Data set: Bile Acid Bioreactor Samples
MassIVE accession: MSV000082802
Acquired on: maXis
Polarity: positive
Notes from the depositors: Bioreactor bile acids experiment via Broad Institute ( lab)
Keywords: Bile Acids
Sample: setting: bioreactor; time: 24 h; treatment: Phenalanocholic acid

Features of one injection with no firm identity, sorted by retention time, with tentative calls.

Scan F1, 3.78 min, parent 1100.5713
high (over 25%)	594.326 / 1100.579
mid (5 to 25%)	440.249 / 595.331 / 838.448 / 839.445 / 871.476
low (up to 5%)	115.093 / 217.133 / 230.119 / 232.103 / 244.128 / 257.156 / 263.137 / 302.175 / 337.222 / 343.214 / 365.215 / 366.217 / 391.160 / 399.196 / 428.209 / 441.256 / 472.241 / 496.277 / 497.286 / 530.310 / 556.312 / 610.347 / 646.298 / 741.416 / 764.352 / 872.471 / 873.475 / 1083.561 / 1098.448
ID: Ion formula C55H78N11O13+; adduct and structure open. A better scan would help confirm this.

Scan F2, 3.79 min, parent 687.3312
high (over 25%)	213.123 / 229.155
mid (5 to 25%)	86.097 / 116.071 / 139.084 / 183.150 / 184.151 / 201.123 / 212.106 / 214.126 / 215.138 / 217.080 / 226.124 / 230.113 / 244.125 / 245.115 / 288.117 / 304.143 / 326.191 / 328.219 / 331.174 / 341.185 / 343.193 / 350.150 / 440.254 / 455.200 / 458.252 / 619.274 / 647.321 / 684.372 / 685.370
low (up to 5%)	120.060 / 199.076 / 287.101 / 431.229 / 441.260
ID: Fragments with one fitting formula: 116.071 C5H10NO2+, 86.097 C5H12N+. Formula: undetermined. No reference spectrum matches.

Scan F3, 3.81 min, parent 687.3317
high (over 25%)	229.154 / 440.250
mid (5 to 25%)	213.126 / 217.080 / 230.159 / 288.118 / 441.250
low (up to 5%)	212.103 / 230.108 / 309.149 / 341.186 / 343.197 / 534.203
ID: Formula: undetermined. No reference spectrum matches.

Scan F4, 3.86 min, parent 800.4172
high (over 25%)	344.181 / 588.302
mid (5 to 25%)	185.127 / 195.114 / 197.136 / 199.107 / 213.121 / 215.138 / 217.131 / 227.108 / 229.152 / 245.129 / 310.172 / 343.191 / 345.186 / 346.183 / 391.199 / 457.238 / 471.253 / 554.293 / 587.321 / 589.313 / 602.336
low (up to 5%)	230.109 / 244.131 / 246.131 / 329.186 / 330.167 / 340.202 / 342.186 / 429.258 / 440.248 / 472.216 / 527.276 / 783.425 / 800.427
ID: Likely formula C39H57N7O11 ([M+H]+, ion C39H58N7O11+). Likely class: Carboxylic acids and derivatives. A better scan would help confirm this. Confidence 0.86.

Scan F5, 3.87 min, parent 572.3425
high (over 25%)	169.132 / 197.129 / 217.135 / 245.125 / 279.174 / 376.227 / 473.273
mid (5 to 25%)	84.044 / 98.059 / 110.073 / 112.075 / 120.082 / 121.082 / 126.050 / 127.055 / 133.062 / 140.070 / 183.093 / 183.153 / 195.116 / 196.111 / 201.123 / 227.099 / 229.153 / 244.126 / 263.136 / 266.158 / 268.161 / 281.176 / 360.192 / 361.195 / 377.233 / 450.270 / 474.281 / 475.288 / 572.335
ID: Tentatively CC(C)CC(NC(=O)C(Cc1ccccc1)NC(=O)C1CCCN1C(=O)C1CCCN1C(=O)C(N)C(C)C)C(=O)O or a related isomer (C30H45N5O6, [M+H]+). Confidence 0.52.
Structure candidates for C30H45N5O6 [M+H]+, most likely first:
- CC(C)CC(NC(=O)C(Cc1ccccc1)NC(=O)C1CCCN1C(=O)C1CCCN1C(=O)C(N)C(C)C)C(=O)O: 0.30
- CCC(C)C(NC(=O)C(Cc1ccccc1)NC(=O)C1CCCN1C(=O)C1CCCN1C(=O)C(N)C(C)C)C(=O)O (in silico): 0.03
- other: 0.67

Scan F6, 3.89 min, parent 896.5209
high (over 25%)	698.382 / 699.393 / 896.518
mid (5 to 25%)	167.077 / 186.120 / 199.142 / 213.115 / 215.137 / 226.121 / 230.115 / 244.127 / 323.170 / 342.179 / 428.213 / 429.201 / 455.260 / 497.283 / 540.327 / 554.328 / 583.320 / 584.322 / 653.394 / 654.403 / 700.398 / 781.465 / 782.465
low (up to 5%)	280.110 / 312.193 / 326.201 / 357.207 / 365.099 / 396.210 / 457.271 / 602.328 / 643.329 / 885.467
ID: Best ion formula, uncertain: C45H70N9O10+. Confidence 0.56.

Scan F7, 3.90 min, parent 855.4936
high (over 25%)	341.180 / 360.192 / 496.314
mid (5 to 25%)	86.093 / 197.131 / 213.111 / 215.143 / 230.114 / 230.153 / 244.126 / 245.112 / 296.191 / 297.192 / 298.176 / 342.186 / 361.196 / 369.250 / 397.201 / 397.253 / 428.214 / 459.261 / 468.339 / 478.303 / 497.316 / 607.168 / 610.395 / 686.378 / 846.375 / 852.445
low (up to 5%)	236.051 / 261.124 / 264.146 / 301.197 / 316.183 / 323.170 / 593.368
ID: Best ion formula, uncertain: C43H67N8O10+. A better scan would help confirm this. Confidence 0.74.

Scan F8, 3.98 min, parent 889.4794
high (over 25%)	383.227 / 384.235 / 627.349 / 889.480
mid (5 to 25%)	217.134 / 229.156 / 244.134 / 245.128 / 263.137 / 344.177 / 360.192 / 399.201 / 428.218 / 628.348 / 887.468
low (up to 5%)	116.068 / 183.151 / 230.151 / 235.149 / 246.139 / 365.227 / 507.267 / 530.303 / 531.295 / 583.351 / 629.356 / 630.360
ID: Tentatively CCC(C)C(NC(=O)C1CCCN1C(=O)CNC(=O)C1CCCN1C(=O)C(Cc1ccccc1)NC(=O)C1CCCN1C(=O)C(Cc1ccc(O)cc1)NC(=O)C(N)C(C)C)C(=O)O or a related isomer (C46H64N8O10, [M+H]+). Confidence 0.51.
Structure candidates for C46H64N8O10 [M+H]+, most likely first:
- CCC(C)C(NC(=O)C1CCCN1C(=O)CNC(=O)C1CCCN1C(=O)C(Cc1ccccc1)NC(=O)C1CCCN1C(=O)C(Cc1ccc(O)cc1)NC(=O)C(N)C(C)C)C(=O)O: 0.38
- other: 0.62

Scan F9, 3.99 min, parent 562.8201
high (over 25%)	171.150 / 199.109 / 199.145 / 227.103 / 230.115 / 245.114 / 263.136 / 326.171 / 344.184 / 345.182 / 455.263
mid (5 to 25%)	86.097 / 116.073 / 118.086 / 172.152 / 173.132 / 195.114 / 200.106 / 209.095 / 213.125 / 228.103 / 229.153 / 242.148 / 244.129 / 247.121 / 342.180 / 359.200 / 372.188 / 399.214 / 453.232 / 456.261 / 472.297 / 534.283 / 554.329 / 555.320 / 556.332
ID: Fragments with one fitting formula: 118.086 C5H12NO2+, 86.097 C5H12N+. Formula: undetermined. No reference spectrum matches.

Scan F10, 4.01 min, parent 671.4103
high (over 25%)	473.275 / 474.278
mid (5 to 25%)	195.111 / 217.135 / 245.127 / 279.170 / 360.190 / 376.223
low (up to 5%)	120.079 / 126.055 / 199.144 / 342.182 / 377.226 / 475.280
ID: Tentatively CC(C)CC(NC(=O)C(Cc1ccccc1)NC(=O)C1CCCN1C(=O)C1CCCN1C(=O)C(NC(=O)C(N)C(C)C)C(C)C)C(=O)O or a related isomer (C35H54N6O7, [M+H]+). Confidence 0.58.
Structure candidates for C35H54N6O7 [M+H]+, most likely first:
- CC(C)CC(NC(=O)C(Cc1ccccc1)NC(=O)C1CCCN1C(=O)C1CCCN1C(=O)C(NC(=O)C(N)C(C)C)C(C)C)C(=O)O: 0.58
- CCC(C)C(NC(=O)C(Cc1ccccc1)NC(=O)C1CCCN1C(=O)C1CCCN1C(=O)C(NC(=O)C(N)C(C)C)C(C)C)C(=O)O (in silico): 0.05
- other: 0.37

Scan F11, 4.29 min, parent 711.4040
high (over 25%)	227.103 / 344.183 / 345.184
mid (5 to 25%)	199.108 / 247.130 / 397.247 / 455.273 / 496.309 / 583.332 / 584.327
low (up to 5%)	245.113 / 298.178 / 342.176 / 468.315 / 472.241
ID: Formula: undetermined. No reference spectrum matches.

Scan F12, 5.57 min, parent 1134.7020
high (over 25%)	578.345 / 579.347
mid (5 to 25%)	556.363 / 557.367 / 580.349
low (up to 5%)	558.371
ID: Best ion formula, uncertain: C66H98N2NaO12+. The selected precursor is its M+1 isotope peak.

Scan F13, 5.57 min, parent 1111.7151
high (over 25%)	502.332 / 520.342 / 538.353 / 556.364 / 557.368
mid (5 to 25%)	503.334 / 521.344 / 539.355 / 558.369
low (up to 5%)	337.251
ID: Ion formula C66H99N2O12+; adduct and structure open. Much of the strong signal is not assigned to this ion.

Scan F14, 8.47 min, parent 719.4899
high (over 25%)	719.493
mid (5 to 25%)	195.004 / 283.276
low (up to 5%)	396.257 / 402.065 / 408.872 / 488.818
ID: Best ion formula, uncertain: C36H72NaO12+. A better scan would help confirm this.

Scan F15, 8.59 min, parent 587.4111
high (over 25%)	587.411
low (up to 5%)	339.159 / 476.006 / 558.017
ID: Ion formula C30H60NaO9+; adduct and structure open. Another ion of the same compound would help confirm this.

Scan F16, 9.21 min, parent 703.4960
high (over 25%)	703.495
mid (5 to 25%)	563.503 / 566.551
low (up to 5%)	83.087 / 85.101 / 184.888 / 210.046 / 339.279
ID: Best ion formula, uncertain: C36H72NaO11+. A better scan would help confirm this.
